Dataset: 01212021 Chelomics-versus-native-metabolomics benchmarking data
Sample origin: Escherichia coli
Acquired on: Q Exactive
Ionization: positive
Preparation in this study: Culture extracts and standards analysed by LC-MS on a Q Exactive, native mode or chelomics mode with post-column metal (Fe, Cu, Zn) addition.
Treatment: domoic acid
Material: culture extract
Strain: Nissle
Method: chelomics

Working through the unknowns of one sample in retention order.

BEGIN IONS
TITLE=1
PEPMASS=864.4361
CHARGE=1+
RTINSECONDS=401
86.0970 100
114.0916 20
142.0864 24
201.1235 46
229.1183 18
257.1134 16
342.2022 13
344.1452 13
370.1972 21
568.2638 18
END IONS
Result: Fragment formulas: 201.1235 C9H17N2O3+, 142.0864 C7H12NO2+, 86.0970 C5H12N+. Ion C40H62N7O14+, likely [M+H]+ of C40H61N7O14; structure open.

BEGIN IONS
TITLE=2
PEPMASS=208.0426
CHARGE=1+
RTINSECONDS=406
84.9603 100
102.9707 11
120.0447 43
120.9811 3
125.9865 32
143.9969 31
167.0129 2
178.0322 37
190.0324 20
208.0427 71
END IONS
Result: Precursor loses H2O to 190.0324, CH2O to 178.0322. Ion C10H10NO2S+, likely [M+H]+ of C10H9NO2S; structure open. Much of the strong signal is not assigned to this ion.

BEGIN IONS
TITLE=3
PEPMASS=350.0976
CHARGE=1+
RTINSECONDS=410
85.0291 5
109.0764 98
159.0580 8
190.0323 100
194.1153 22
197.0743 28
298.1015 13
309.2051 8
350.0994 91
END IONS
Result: Tentative composition C16H20N3O2S2+.

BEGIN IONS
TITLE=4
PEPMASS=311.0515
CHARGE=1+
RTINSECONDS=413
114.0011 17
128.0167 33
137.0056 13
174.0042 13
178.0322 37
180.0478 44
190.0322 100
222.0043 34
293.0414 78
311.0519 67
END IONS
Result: Precursor loses H2O to 293.0414. Tentatively O=C(O)C1CSC(C2CSC(c3ccccc3O)=N2)N1 (C13H14N2O3S2, [M+H]+).
Ranked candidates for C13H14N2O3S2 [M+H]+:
0.69 O=C(O)C1CSC(C2CSC(c3ccccc3O)=N2)N1
0.31 not listed

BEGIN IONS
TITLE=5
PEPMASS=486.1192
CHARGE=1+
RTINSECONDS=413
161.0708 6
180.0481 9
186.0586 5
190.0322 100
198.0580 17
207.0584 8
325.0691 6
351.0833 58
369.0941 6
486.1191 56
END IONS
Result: Fragments: 351.0833 C16H19N2O3S2+, 198.0580 C9H12NO2S+, 190.0322 C10H8NOS+. Tentative composition C20H28N3O5S3+.
Ranked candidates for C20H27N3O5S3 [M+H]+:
0.09 CSCC(NC(=O)C(C)C(O)C1CSC(C2CSC(c3ccccc3O)=N2)N1)C(=O)O (in silico)
0.08 CC(C(=O)NC(CCS)C(=O)O)C(O)C1CSC(C2CSC(c3ccccc3O)=N2)N1 (in silico)
0.83 not listed

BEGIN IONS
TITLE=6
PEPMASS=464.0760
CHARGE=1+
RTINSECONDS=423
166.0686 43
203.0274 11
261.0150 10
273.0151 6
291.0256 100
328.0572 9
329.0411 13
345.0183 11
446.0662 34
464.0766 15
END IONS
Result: Precursor loses H2O to 446.0662. Fragments: 446.0662 C20H20N3O3S3+, 291.0256 C13H11N2O2S2+, 166.0686 C9H12NS+. Ion C20H22N3O4S3+, likely [M+H]+ of C20H21N3O4S3; structure open.
Ranked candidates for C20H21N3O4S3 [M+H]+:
0.15 CC(C1=NC(C)(C(=O)O)CS1)C(O)C1CSC(c2csc(-c3ccccc3O)n2)=N1 (in silico)
0.85 not listed

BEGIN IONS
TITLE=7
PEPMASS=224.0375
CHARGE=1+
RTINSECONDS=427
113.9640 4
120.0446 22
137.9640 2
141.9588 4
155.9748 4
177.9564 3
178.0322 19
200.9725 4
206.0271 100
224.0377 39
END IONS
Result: Precursor loses H2O to 206.0271, CH2O2 to 178.0322. Tentatively Dihydroaeruginoic acid, O=C(O)C1CSC(c2ccccc2O)=N1 (C10H9NO3S, [M+H]+).
Ranked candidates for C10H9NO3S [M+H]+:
0.64 Dihydroaeruginoic acid, O=C(O)C1CSC(c2ccccc2O)=N1
0.36 not listed

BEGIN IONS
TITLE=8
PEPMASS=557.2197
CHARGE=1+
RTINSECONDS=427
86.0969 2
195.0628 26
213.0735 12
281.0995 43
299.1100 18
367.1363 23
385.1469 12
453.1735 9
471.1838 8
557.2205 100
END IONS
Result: Likely CC(O)CC(=O)OC(C)CC(=O)OC(C)CC(=O)OC(C)CC(=O)OC(C)CC(=O)OC(C)CC(=O)O (C24H38O13, [M+Na]+).
Ranked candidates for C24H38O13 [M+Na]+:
0.79 CC(O)CC(=O)OC(C)CC(=O)OC(C)CC(=O)OC(C)CC(=O)OC(C)CC(=O)OC(C)CC(=O)O
0.21 not listed

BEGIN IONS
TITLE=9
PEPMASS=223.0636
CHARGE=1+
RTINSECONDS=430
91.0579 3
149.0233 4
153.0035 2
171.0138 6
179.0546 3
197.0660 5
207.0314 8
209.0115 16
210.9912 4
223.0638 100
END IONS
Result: Formula: undetermined. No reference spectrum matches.

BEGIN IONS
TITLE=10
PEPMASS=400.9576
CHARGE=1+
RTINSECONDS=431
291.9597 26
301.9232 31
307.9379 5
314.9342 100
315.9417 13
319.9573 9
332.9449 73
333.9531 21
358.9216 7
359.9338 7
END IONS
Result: Reads as inorganic or metal-containing ion.

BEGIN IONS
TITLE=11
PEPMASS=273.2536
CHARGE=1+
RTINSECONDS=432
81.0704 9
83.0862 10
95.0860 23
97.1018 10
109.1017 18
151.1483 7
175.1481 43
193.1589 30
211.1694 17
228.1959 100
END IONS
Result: Precursor loses C2H7N to 228.1959. By mass alone: 151.1483 C11H19+, 97.1018 C7H13+, 83.0862 C6H11+. Tentative formulas, best first: C15H33N2O2+, score 0.11. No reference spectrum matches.

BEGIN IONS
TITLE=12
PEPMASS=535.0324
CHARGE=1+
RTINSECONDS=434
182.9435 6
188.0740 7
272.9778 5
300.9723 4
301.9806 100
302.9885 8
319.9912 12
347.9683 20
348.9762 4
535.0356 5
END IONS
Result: Reads as inorganic or metal-containing ion.

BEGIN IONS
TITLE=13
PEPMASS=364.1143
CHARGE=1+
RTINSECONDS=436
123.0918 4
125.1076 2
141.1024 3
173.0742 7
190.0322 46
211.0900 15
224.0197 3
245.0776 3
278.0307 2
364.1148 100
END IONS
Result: Ion C17H22N3O2S2+, likely [M+H]+ of C17H21N3O2S2; structure open.

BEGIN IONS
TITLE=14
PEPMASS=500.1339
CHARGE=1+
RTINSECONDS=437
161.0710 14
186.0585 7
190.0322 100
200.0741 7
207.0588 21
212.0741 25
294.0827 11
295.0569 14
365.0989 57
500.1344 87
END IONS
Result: Ion C21H30N3O5S3+, likely [M+H]+ of C21H29N3O5S3; structure open.

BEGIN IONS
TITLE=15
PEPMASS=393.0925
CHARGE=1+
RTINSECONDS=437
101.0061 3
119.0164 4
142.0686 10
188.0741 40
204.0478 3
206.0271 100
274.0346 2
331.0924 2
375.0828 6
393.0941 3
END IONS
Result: Tentative formulas, best first: C18H21N2O4S2+, score 0.25. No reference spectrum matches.

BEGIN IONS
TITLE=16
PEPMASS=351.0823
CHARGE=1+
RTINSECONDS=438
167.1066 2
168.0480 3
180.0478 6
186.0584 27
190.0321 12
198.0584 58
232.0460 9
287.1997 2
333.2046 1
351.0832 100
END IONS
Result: Main product ions: 232.0460 C9H14NO2S2+, 198.0584 C9H12NO2S+, 190.0321 C10H8NOS+, 186.0584 C8H12NO2S+, 180.0478 C9H10NOS+, 168.0480 C8H10NOS+. Ion C16H19N2O3S2+, likely [M+H]+ of C16H18N2O3S2; structure open.

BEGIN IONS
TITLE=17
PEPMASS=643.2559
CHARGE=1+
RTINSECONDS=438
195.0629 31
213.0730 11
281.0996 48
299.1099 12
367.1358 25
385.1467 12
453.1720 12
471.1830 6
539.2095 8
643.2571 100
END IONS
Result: Likely CC(O)CC(=O)OC(C)CC(=O)OC(C)CC(=O)OC(C)CC(=O)OC(C)CC(=O)OC(C)CC(=O)OC(C)CC(=O)O (C28H44O15, [M+Na]+). Likely class: Carboxylic acids and derivatives.
Ranked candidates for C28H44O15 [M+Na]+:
0.79 CC(O)CC(=O)OC(C)CC(=O)OC(C)CC(=O)OC(C)CC(=O)OC(C)CC(=O)OC(C)CC(=O)OC(C)CC(=O)O
0.21 not listed

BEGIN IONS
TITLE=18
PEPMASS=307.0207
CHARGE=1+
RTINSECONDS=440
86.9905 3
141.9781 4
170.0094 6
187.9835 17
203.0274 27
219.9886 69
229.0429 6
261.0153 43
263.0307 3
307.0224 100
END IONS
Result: Precursor loses CH2O2 to 261.0153. Assigned ions: 261.0153 C12H9N2OS2+, 219.9886 C10H6NOS2+, 203.0274 C10H7N2OS+, 187.9835 C6H6NO2S2+. Tentatively O=C(O)C1CSC(c2csc(-c3ccccc3O)n2)=N1 (C13H10N2O3S2, [M+H]+).
Ranked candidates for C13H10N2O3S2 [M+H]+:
0.54 O=C(O)C1CSC(c2csc(-c3ccccc3O)n2)=N1
0.06 C=COc1ccc2nc(C3=NC(C(=O)O)CS3)sc2c1
0.03 O=C(O)C1CSC(C=Cc2nc3ccc(O)cc3s2)=N1
0.37 not listed

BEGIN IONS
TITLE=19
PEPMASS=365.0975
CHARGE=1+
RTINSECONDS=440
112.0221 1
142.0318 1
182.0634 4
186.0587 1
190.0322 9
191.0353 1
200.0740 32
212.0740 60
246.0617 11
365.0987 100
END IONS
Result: Peaks explained: 246.0617 C10H16NO2S2+, 212.0740 C10H14NO2S+, 200.0740 C9H14NO2S+. Tentative composition C17H21N2O3S2+.

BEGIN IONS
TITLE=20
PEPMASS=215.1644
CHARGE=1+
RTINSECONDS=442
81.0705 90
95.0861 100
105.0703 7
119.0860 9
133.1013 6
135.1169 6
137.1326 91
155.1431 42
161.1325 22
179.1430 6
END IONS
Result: Precursor loses 3 H2O to 161.1325, C2H4O2 to 155.1431. Main product ions: 161.1325 C12H17+, 155.1431 C10H19O+, 137.1326 C10H17+, 119.0860 C9H11+, 95.0861 C7H11+, 81.0705 C6H9+. Ion C12H23O3+, likely [M+H]+ of C12H22O3; structure open.

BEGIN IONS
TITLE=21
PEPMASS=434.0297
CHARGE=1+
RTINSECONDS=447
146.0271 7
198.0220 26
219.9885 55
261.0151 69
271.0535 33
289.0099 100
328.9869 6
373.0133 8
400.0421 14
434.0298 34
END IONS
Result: Precursor loses H2S to 400.0421. Fragment formulas: 289.0099 C13H9N2O2S2+, 261.0151 C12H9N2OS2+, 219.9885 C10H6NOS2+. Ion C18H16N3O4S3+, likely [M+H]+ of C18H15N3O4S3; structure open.
Ranked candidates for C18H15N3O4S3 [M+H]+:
0.16 O=C(O)C1CSC(CC(=O)C2CSC(c3csc(-c4ccccc4O)n3)=N2)=N1 (in silico)
0.84 not listed

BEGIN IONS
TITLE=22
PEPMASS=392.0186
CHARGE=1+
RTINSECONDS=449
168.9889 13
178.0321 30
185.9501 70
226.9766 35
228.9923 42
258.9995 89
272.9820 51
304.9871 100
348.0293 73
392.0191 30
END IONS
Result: Precursor loses CO2 to 348.0293. Main product ions: 348.0293 C15H14N3OS3+, 304.9871 C13H9N2OS3+, 272.9820 C9H9N2O2S3+, 258.9995 C12H7N2OS2+. Tentative composition C16H14N3O3S3+.
Ranked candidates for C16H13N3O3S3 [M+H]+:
0.18 O=C(O)C1CSC(c2csc(C3CSC(c4ccccc4O)=N3)n2)=N1 (in silico)
0.82 not listed

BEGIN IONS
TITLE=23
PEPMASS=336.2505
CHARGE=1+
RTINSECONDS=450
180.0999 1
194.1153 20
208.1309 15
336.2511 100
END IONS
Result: The ion is C18H35NNaO3+. This scan alone may not settle the call.
Ranked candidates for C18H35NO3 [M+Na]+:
0.22 N-palmitoylglycine, CCCCCCCCCCCCCCCC(=O)NCC(=O)O
0.78 not listed

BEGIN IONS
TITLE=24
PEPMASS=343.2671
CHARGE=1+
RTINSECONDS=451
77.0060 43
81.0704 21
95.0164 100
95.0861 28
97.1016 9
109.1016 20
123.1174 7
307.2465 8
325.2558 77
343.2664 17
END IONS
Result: Ion C20H39O2S+, likely [M+H]+ of C20H38O2S; structure open.
Ranked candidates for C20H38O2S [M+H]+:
0.18 CCCCCC=CCC=CCCCCCCCCS(=O)CCO (in silico)
0.82 not listed

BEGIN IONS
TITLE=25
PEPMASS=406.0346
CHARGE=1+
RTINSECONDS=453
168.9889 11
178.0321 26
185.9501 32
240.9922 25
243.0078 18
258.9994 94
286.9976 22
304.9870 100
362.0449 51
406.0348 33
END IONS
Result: Precursor loses CO2 to 362.0449. Ion C17H16N3O3S3+, likely [M+H]+ of C17H15N3O3S3; structure open.
Ranked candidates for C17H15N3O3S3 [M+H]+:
0.22 CC1(C(=O)O)CSC(c2csc(C3CSC(c4ccccc4O)=N3)n2)=N1 (in silico)
0.78 not listed

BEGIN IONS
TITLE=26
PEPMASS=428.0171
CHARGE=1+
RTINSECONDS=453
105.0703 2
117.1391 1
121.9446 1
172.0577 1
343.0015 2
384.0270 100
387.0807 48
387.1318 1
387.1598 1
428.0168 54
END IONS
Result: Precursor loses CO2 to 384.0270. Tentative composition C17H15N3NaO3S3+. This ion alone may not settle the call.

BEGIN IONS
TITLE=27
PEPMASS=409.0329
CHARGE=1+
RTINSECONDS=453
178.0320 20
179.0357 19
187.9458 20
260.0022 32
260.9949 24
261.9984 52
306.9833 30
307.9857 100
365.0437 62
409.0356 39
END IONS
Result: Reads as iron adduct ion (FeC9H23NO11S+).

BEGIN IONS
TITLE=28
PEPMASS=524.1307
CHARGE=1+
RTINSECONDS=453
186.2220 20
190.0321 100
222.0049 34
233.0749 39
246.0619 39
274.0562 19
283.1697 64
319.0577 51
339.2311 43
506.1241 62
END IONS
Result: Tentative formulas, best first: C20H27N3NaO10S+, score 0.57; C26H26N3O5S2+, score 0.22. If right, neutral C20H27N3O10S, [M+Na]+. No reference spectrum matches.

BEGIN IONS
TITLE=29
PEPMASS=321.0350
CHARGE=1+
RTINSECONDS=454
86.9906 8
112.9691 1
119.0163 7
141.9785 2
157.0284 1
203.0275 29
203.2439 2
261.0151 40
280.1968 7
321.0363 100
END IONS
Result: Precursor loses C2H4O2 to 261.0151. Fragment formulas: 261.0151 C12H9N2OS2+, 203.0275 C10H7N2OS+, 141.9785 C5H4NS2+, 119.0163 C4H7O2S+, 86.9906 C3H3OS+. Tentatively COC(=O)C1CSC(c2csc(-c3ccccc3O)n2)=N1 (C14H12N2O3S2, [M+H]+).
Ranked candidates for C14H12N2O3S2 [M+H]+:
0.51 COC(=O)C1CSC(c2csc(-c3ccccc3O)n2)=N1
0.05 COC(=O)C1CSC(C=Cc2nc3ccc(O)cc3s2)=N1
0.44 not listed

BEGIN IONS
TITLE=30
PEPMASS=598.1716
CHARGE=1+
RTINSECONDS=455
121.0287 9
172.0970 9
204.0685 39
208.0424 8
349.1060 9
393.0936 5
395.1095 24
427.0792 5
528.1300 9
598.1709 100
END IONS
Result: Tentative composition C26H36N3O7S3+.

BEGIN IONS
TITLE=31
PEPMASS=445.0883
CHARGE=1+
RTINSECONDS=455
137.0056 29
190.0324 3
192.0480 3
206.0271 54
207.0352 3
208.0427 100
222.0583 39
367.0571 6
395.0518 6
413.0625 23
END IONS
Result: Precursor loses CH4O to 413.0625. Fragments: 208.0427 C10H10NO2S+, 206.0271 C10H8NO2S+. Tentative composition C21H21N2O5S2+.

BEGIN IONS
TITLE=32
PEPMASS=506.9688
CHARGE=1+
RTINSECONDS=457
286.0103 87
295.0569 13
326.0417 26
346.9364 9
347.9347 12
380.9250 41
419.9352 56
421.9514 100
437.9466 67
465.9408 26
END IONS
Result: Reads as inorganic or metal-containing ion.

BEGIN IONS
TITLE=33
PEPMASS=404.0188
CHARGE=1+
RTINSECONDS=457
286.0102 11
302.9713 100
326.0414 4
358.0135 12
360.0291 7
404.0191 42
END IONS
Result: Precursor loses CH2O2 to 358.0135. Ion C17H14N3O3S3+, likely [M+H]+ of C17H13N3O3S3; structure open.
Ranked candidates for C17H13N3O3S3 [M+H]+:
0.15 CC1(C(=O)O)CSC(c2csc(-c3csc(-c4ccccc4O)n3)n2)=N1 (in silico)
0.85 not listed

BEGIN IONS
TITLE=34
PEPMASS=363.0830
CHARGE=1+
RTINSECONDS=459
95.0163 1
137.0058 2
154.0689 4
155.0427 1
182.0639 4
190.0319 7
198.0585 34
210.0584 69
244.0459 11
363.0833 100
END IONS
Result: Fragments: 244.0459 C10H14NO2S2+, 210.0584 C10H12NO2S+, 198.0585 C9H12NO2S+, 190.0319 C10H8NOS+. Ion C17H19N2O3S2+, likely [M+H]+ of C17H18N2O3S2; structure open.
